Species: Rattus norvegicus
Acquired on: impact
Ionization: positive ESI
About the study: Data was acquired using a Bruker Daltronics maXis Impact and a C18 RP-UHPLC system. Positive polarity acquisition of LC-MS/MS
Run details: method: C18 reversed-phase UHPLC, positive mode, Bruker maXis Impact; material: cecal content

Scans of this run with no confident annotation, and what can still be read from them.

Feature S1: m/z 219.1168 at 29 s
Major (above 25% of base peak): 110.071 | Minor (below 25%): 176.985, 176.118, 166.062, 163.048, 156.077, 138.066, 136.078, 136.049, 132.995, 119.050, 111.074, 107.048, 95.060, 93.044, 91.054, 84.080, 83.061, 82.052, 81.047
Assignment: By mass alone: 84.080 C5H10N+, 83.061 C4H7N2+. Ranked ion formulas (unconfirmed): C9H19N2O2S+, score 0.20. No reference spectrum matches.

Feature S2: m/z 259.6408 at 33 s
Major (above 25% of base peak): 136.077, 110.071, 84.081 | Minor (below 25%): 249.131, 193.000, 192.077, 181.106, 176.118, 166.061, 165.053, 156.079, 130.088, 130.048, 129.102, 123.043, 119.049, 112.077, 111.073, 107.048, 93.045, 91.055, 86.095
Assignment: Formula: undetermined. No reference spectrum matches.

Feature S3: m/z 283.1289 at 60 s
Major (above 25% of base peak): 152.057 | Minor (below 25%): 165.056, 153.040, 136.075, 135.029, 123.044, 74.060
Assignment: Ion C13H19N2O5+, likely [M+H]+ of C13H18N2O5; structure open. Class: Carboxylic acids and derivatives. This scan alone may not settle the call.
Possible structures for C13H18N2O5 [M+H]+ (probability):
0.47 Thr-Tyr, CC(O)C(N)C(=O)NC(Cc1ccc(O)cc1)C(=O)O
0.53 not listed
